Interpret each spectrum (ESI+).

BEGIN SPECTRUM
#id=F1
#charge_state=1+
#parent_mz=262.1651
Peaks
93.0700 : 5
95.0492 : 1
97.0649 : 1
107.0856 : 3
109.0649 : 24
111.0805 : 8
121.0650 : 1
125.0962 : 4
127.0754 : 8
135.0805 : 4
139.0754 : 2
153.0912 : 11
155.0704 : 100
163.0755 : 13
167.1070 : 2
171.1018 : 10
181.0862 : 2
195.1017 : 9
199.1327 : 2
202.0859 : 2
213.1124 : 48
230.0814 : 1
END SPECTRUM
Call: Ion C12H24NO5+, likely [M+NH4]+ of C12H20O5; structure open. Some main peaks are unassigned, so the spectrum may be mixed. Retention time: 390 s.

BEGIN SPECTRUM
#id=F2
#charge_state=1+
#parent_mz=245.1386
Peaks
93.0700 : 14 <C7H9+>
107.0856 : 25 <C8H11+>
109.0649 : 35 <C7H9O+>
111.0806 : 11 <C7H11O+>
121.0649 : 22 <C8H9O+>
122.0682 : 17
135.0806 : 37 <C9H11O+>
141.0911 : 9 <C8H13O2+>
149.0963 : 23 <C10H13O+ (loss of C2H8O4)>
150.0997 : 86
153.0911 : 18 <C9H13O2+ (loss of C3H8O3)>
157.0862 : 18 <C8H13O3+ (loss of C4H8O2)>
163.0756 : 47 <C10H11O2+ (loss of C2H10O3)>
167.1069 : 11 <C10H15O2+ (loss of C2H6O3)>
168.1102 : 11
169.0862 : 100 <C9H13O3+ (loss of C3H8O2)>
171.1017 : 20 <C9H15O3+ (loss of C3H6O2)>
177.0911 : 12 <C11H13O2+ (loss of CH8O3)>
178.0946 : 81
195.1018 : 14 <C11H15O3+ (loss of CH6O2)>
213.1121 : 28 <C11H17O4+ (loss of CH4O)>
228.1314 : 11
END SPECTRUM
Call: Ion C12H21O5+, likely [M+H]+ of C12H20O5; structure open. Confidence 0.82. Retention time: 426 s.

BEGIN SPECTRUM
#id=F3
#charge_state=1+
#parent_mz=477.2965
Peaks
81.0701 : 8 <C6H9+>
93.0700 : 4 <C7H9+>
107.0856 : 4 <C8H11+>
109.1013 : 100 <C8H13+>
119.0857 : 4
133.1013 : 4
143.0857 : 4 <C11H11+>
145.1013 : 4
159.1171 : 4 <C12H15+>
183.1170 : 5 <C14H15+>
185.1325 : 4
190.0864 : 4 <C11H12NO2+>
230.1179 : 9 <C14H16NO2+>
248.1284 : 5 <C14H18NO3+>
267.1748 : 4
270.1491 : 5 <C17H20NO2+>
291.1703 : 11 <C16H23N2O3+>
338.2115 : 15
356.2225 : 8 <C22H30NO3+>
398.2326 : 4
399.2646 : 4
477.2970 : 60 <precursor>
END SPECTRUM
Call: Ion C26H41N2O6+, likely [M+H]+ of C26H40N2O6; structure open. Confidence 0.81. Retention time: 393 s.

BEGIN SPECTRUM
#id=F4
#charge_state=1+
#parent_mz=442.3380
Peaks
81.0700 : 4 <C6H9+>
87.0442 : 4 <C4H7O2+>
89.0599 : 7 <C4H9O2+>
99.0442 : 14 <C5H7O2+>
99.0805 : 7 <C6H11O+>
101.0962 : 4 <C6H13O+>
109.1015 : 4
115.0755 : 15 <C6H11O2+>
117.0547 : 48 <C5H9O3+>
117.0911 : 100 <C6H13O2+>
123.0803 : 6 <C8H11O+>
131.0705 : 35 <C6H11O3+>
133.0861 : 4
145.0860 : 7
175.1332 : 43 <C9H19O3+>
183.1018 : 5 <C10H15O3+>
233.1752 : 16 <C12H25O4+>
251.1846 : 5
329.1752 : 4
407.2139 : 4
425.2278 : 3
425.3102 : 11 <C21H45O8+ (loss of NH3)>
END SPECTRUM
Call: Tentatively PPG (7), CC(O)COC(C)COC(C)COC(C)COC(C)COC(C)COC(C)CO or a related isomer (C21H44O8, [M+NH4]+). Likely class: Organooxygen compounds. Confidence 0.65. Retention time: 425 s.
Structure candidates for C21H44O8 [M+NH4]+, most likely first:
PPG (7), CC(O)COC(C)COC(C)COC(C)COC(C)COC(C)COC(C)CO, p=40%
OCCCOCCCOCCCOCCCOCCCOCCCOCCCO, p=16%
not listed, p=44%

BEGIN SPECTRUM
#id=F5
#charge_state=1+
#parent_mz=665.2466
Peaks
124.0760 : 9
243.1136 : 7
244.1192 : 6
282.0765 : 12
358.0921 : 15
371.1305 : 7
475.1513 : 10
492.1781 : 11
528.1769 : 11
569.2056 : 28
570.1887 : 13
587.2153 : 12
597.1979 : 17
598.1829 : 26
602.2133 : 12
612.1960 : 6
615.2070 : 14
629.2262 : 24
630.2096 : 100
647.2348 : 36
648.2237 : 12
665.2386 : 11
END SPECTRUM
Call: Losses from the precursor: H2O to 647.2348, H2O + NH3 to 630.2096, 2 H2O to 629.2262. Ranked ion formulas (unconfirmed): C33H37N4O11+ (88% of fragment height). The first would be C33H36N4O11 as [M+H]+. Assuming C33H37N4O11+: assigned ions: 647.2348 C33H35N4O10+, 630.2096 C33H32N3O10+, 629.2262 C33H33N4O9+, 602.2133 C32H32N3O9+, 598.1829 C32H28N3O9+, 597.1979 C32H29N4O8+, 587.2153 C31H31N4O8+, 570.1887 C31H28N3O8+, 569.2056 C31H29N4O7+, 528.1769 C29H26N3O7+, 492.1781 C26H26N3O7+, 475.1513 C26H23N2O7+, 371.1305 C12H23N2O11+, 358.0921 C18H16NO7+, 282.0765 C16H12NO4+, 244.1192 C11H18NO5+, 243.1136 C14H15N2O2+, 124.0760 C7H10NO+. Retention time: 415 s.

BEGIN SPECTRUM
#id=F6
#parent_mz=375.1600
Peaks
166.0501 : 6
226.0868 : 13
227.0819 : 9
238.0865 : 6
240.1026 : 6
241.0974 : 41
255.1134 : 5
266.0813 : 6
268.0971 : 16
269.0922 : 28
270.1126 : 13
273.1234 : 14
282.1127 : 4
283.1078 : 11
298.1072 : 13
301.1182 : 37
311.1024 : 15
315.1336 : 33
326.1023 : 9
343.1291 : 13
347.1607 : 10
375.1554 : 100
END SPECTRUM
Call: Likely metal adduct ion. Confidence 0.60. Retention time: 372 s.

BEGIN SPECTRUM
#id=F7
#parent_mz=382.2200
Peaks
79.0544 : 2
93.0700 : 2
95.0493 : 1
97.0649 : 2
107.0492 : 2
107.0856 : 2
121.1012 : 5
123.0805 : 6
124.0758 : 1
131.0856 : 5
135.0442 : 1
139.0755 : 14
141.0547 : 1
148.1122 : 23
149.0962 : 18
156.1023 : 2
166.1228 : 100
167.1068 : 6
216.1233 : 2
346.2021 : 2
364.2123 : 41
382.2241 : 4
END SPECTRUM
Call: Low-mass fragments fit 166.1228 C10H16NO+, 149.0962 C10H13O+, 148.1122 C10H14N+, 123.0805 C8H11O+, 121.1012 C9H13+. Retention time: 404 s.

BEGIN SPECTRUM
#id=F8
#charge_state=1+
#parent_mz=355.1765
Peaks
105.0699 : 6 <C8H9+>
131.0855 : 14
133.1012 : 15 <C10H13+>
149.0961 : 9 <C10H13O+>
159.0805 : 16 <C11H11O+>
161.0961 : 5 <C11H13O+>
177.0911 : 75 <C11H13O2+>
187.0754 : 5 <C12H11O2+>
195.1016 : 60 <C11H15O3+>
195.1172 : 11 <C15H15+>
197.1325 : 13 <C15H17+>
205.0860 : 77 <C12H13O3+>
213.1274 : 6 <C15H17O+>
215.1433 : 5 <C15H19O+>
223.0962 : 100 <C12H15O4+>
241.1227 : 30 <C16H17O2+>
243.1379 : 9 <C16H19O2+>
255.1226 : 39 <C13H19O5+>
259.1327 : 19 <C16H19O3+ (loss of C2H8O4)>
261.1484 : 15 <C16H21O3+ (loss of C2H6O4)>
269.1171 : 12 <C17H17O3+ (loss of CH10O4)>
287.1275 : 22 <C17H19O4+ (loss of CH8O3)>
END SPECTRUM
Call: Ion formula probably C18H27O7+. Confidence 0.72. Retention time: 378 s.

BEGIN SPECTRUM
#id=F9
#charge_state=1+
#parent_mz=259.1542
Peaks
93.0700 : 22 <C7H9+>
97.1013 : 29 <C7H13+>
107.0857 : 28 <C8H11+>
121.0649 : 18 <C8H9O+>
125.0962 : 41 <C8H13O+>
129.0184 : 15 <C5H5O4+>
129.0700 : 18 <C10H9+>
131.0857 : 20
135.0805 : 15 <C9H11O+>
143.0857 : 36 <C11H11+>
145.1013 : 41
157.1015 : 39 <C12H13+>
171.1172 : 17
183.1170 : 17
185.0967 : 15
185.1326 : 100
189.1123 : 20 <C9H17O4+ (loss of C4H6O)>
199.1484 : 46
203.1282 : 15 <C10H19O4+ (loss of C3H4O)>
209.1331 : 14
227.1437 : 27
241.0987 : 29
END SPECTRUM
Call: Ion formula probably C13H23O5+. This scan alone may not settle the call. Confidence 0.70. Retention time: 385 s.

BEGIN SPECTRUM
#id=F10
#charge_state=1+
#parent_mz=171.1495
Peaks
83.0857 : 11 <C6H11+ (loss of C3H8N2O)>
89.0710 : 68 <C3H9N2O+ (loss of C6H10)>
93.0700 : 2
95.0855 : 1
97.0649 : 1
107.0859 : 1
109.1010 : 1
111.0442 : 3
111.0805 : 2
125.0962 : 1
139.0754 : 2
143.0858 : 1
153.0911 : 1
156.0937 : 1
171.1493 : 100 <precursor>
END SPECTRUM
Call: Ion C9H19N2O+, likely [M+H]+ of C9H18N2O; structure open. Confidence 0.89. Retention time: 377 s.
Structure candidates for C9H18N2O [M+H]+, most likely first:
3-Cyclohexyl-1,1-dimethylurea, CN(C)C(=O)NC1CCCCC1, p=14%
1-Cyclohexyl-3-ethylurea, CCNC(=O)NC1CCCCC1, p=5%
not listed, p=81%

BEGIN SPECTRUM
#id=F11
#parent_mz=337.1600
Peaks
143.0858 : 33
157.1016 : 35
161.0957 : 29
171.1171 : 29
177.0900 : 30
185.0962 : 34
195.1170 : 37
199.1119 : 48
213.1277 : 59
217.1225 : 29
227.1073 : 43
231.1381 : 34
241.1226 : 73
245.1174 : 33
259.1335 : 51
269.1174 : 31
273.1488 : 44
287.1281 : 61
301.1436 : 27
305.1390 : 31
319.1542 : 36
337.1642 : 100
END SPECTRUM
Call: Likely calcium adduct ion: CaC13H31NO4S+. Confidence 0.64. Retention time: 389 s.

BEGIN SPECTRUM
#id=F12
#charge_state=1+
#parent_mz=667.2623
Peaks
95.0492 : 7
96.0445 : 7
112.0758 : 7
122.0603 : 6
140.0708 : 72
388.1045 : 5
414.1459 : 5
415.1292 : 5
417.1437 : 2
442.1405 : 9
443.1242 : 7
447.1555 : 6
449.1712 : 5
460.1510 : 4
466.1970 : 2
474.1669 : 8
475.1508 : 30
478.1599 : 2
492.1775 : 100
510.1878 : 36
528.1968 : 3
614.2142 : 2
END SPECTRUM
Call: Low-mass fragments fit 140.0708 C7H10NO2+, 122.0603 C7H8NO+, 112.0758 C6H10NO+, 96.0445 C5H6NO+, 95.0492 C6H7O+. Ranked ion formulas (unconfirmed): C33H39N4O11+ (100% of fragment height). Retention time: 413 s.

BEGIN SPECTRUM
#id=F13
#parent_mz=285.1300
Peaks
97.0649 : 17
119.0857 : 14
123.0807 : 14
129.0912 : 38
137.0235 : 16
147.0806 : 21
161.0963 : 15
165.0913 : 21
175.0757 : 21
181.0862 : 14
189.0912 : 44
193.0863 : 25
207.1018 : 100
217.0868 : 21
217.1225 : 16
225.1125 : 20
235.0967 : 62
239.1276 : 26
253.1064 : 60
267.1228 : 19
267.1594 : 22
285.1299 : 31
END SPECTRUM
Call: Low-mass fragments fit 129.0912 C7H13O2+, 123.0807 C8H11O+, 119.0857 C9H11+, 97.0649 C6H9O+. Retention time: 370 s.

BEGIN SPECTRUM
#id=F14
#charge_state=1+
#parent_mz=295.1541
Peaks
99.0441 : 16 <C5H7O2+>
119.0857 : 16 <C9H11+>
127.0391 : 100 <C6H7O3+>
143.0857 : 17 <C11H11+>
147.0805 : 18 <C10H11O+>
157.1014 : 18 <C12H13+>
161.0965 : 23 <C11H13O+>
171.1169 : 16 <C13H15+>
175.1120 : 33 <C12H15O+>
179.0702 : 17 <C10H11O3+>
189.0914 : 18 <C12H13O2+>
189.1277 : 16 <C13H17O+>
203.1068 : 31 <C13H15O2+ (loss of C3H8O3)>
207.1011 : 18 <C12H15O3+ (loss of C4H8O2)>
217.1227 : 43 <C14H17O2+ (loss of C2H6O3)>
221.1172 : 22 <C13H17O3+ (loss of C3H6O2)>
231.1020 : 17 <C14H15O3+ (loss of C2H8O2)>
235.1329 : 69 <C14H19O3+ (loss of C2H4O2)>
245.1173 : 18 <C15H17O3+ (loss of CH6O2)>
263.1292 : 54
277.1450 : 20
295.1552 : 56 <precursor>
END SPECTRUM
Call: Ion C16H23O5+, likely [M+H]+ of C16H22O5; structure open. Confidence 0.87. Retention time: 378 s.

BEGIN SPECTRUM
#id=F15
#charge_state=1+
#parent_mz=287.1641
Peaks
115.0755 : 15 <C6H11O2+>
131.0857 : 26
135.0806 : 20 <C9H11O+>
149.0963 : 34 <C10H13O+>
157.1014 : 18 <C12H13+>
159.0807 : 32 <C11H11O+>
163.0757 : 17 <C10H11O2+>
177.0913 : 87 <C11H13O2+>
185.1326 : 20 <C14H17+>
187.0756 : 20 <C12H11O2+>
195.1013 : 13 <C11H15O3+ (loss of C7H8)>
195.1172 : 29 <C15H15+ (loss of C3H8O3)>
205.0863 : 31 <C12H13O3+ (loss of C6H10)>
209.1171 : 43 <C12H17O3+ (loss of C6H6)>
209.1333 : 27 <C16H17+ (loss of C2H6O3)>
213.1277 : 49 <C15H17O+ (loss of C3H6O2)>
223.0963 : 20
227.1435 : 53 <C16H19O+ (loss of C2H4O2)>
237.1113 : 100
255.1393 : 34 <C17H19O2+ (loss of CH4O)>
269.1568 : 15
287.1647 : 53 <precursor>
END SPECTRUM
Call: The ion is C18H23O3+. Confidence 0.97. Retention time: 406 s.

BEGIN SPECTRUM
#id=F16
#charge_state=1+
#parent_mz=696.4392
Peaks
87.0442 : 47 <C4H7O2+>
89.0599 : 100 <C4H9O2+>
95.0491 : 8 <C6H7O+>
99.0442 : 33 <C5H7O2+>
101.0599 : 17 <C5H9O2+>
103.0754 : 21 <C5H11O2+>
111.0442 : 7 <C6H7O2+>
113.0598 : 24 <C6H9O2+>
115.0754 : 7 <C6H11O2+>
117.0910 : 7 <C6H13O2+>
125.0599 : 27 <C7H9O2+>
131.0705 : 8 <C6H11O3+>
133.0861 : 46 <C6H13O3+>
137.0600 : 7 <C8H9O2+>
143.0705 : 64 <C7H11O3+>
145.0862 : 6
155.0708 : 6 <C8H11O3+>
175.0969 : 6 <C8H15O4+>
177.1132 : 10 <C8H17O4+>
447.3447 : 6
583.3315 : 16 <C27H51O13+>
696.4465 : 16 <precursor>
END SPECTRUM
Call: Tentatively HO-PEG15-OH, OCCOCCOCCOCCOCCOCCOCCOCCOCCOCCOCCOCCOCCOCCOCCO or a related isomer (C30H62O16, [M+NH4]+). The call may need more than this one scan. Confidence 0.55. Retention time: 373 s.
Structure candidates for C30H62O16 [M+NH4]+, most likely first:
HO-PEG15-OH, OCCOCCOCCOCCOCCOCCOCCOCCOCCOCCOCCOCCOCCOCCOCCO, p=27%
not listed, p=73%

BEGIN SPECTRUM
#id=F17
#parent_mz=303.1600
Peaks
105.0701 : 14 <C8H9+>
119.0856 : 14 <C9H11+>
129.0184 : 44 <C5H5O4+>
143.0857 : 15 <C11H11+>
155.0857 : 15 <C12H11+>
157.1015 : 18 <C12H13+>
183.1169 : 19 <C14H15+>
185.0811 : 19 <C9H13O4+>
190.1309 : 19
197.1328 : 38 <C15H17+>
199.1483 : 26 <C15H19+>
201.0913 : 26 <C13H13O2+>
211.1122 : 14 <C15H15O+ (loss of C3H8O3)>
215.1434 : 34 <C15H19O+ (loss of C3H4O3)>
218.1261 : 18
225.1278 : 36 <C16H17O+ (loss of C2H6O3)>
229.1227 : 14 <C15H17O2+ (loss of C3H6O2)>
243.1382 : 100 <C16H19O2+ (loss of C2H4O2)>
261.1487 : 63 <C16H21O3+ (loss of C2H2O)>
271.1330 : 21 <C17H19O3+ (loss of CH4O)>
285.1487 : 14 <C18H21O3+ (loss of H2O)>
303.1595 : 52 <precursor>
END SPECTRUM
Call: Ion formula probably C18H23O4+. This scan alone may not settle the call. Confidence 0.82. Retention time: 412 s.

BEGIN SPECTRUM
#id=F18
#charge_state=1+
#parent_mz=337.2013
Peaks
99.0442 : 48 <C5H7O2+>
101.0599 : 89 <C5H9O2+>
118.0864 : 100
119.0858 : 50 <C9H11+>
133.1014 : 49 <C10H13+>
145.0862 : 50
145.1014 : 50
151.1121 : 84 <C10H15O+>
157.1014 : 46 <C12H13+>
161.0963 : 44 <C11H13O+>
183.1171 : 42 <C14H15+>
185.1328 : 47 <C14H17+>
195.1173 : 59
209.1329 : 94 <C16H17+>
213.1278 : 78
219.9261 : 69
227.1433 : 76 <C16H19O+>
241.1228 : 69 <C16H17O2+ (loss of C3H12O3)>
259.1345 : 49
273.1492 : 69 <C17H21O3+ (loss of C2H8O2)>
283.2054 : 69
287.1281 : 42
END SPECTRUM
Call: Ion formula probably C19H29O5+. Confidence 0.67. Retention time: 415 s.

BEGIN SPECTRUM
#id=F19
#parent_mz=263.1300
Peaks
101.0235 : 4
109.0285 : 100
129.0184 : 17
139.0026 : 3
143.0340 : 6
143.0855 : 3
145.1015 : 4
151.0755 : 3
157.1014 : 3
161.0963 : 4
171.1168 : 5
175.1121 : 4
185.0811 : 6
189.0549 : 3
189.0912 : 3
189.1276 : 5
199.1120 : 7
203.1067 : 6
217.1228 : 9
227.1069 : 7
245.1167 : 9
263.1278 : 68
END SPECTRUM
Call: No annotation. Retention time: 399 s.

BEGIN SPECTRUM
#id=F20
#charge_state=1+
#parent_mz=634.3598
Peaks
87.0442 : 4
89.0598 : 5
117.0547 : 2
131.0703 : 3
133.0860 : 5
145.1013 : 4
159.1170 : 2
173.0964 : 3
185.1331 : 2
189.0914 : 2
191.1074 : 2
211.1485 : 3
227.1434 : 7 <C16H19O+>
229.1589 : 4 <C16H21O+>
231.1026 : 2
231.1389 : 2
245.1538 : 33 <C16H21O2+>
249.1120 : 3
255.1381 : 16 <C17H19O2+>
273.1487 : 100 <C17H21O3+>
291.1591 : 57 <C17H23O4+>
309.1695 : 48 <C17H25O5+>
END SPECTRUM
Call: Ion C34H52NO10+, likely [M+NH4]+ of C34H48O10; structure open. Confidence 0.87. Retention time: 387 s.
Structure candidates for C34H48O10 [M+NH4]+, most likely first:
cinnafragrin A, CC(=O)OC1C=C(C2OC3OC(O)C4=CC(OC(C)=O)C5C(C)(C)CCCC5(C)C43O2)C(O)(C=O)C2(C)CCCC(C)(C)C12, p=11%
not listed, p=89%

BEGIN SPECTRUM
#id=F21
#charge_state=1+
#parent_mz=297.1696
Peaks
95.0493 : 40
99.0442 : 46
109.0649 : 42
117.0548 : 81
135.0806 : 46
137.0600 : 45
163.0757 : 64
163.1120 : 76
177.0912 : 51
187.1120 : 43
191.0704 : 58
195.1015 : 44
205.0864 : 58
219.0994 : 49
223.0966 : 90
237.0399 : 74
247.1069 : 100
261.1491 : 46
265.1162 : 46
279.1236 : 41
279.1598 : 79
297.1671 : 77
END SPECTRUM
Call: Losses from the precursor: H2O to 279.1598, 2 H2O to 261.1491. Low-mass fragments fit 163.1120 C11H15O+, 137.0600 C8H9O2+, 135.0806 C9H11O+, 117.0548 C5H9O3+, 109.0649 C7H9O+, 99.0442 C5H7O2+, 95.0493 C6H7O+. Retention time: 372 s.

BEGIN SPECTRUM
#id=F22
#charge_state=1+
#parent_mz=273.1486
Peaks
108.0809 : 12
131.0857 : 10
135.0807 : 9 <C9H11O+>
136.0759 : 81
143.0858 : 10 <C11H11+>
145.1014 : 29
157.1014 : 19 <C12H13+>
159.0807 : 8 <C11H11O+>
159.1170 : 9 <C12H15+>
163.0755 : 11 <C10H11O2+>
169.1014 : 9 <C13H13+>
171.1169 : 10 <C13H15+>
173.0963 : 14 <C12H13O+>
185.1327 : 17 <C14H17+ (loss of C3H4O3)>
199.1485 : 13 <C15H19+ (loss of C2H2O3)>
209.1329 : 11 <C16H17+ (loss of CH2O2 + H2O)>
213.1287 : 13 <C15H17O+ (loss of C2H4O2)>
223.0963 : 10
227.1434 : 28 <C16H19O+ (loss of CH2O2)>
245.1519 : 11
255.1374 : 39 <C17H19O2+ (loss of H2O)>
273.1480 : 100 <precursor>
END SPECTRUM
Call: The ion is C17H21O3+. This scan alone may not settle the call. Confidence 0.93. Retention time: 385 s.

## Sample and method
Source given for the study: environmental samples
Mass spectrometer: Q Exactive
Run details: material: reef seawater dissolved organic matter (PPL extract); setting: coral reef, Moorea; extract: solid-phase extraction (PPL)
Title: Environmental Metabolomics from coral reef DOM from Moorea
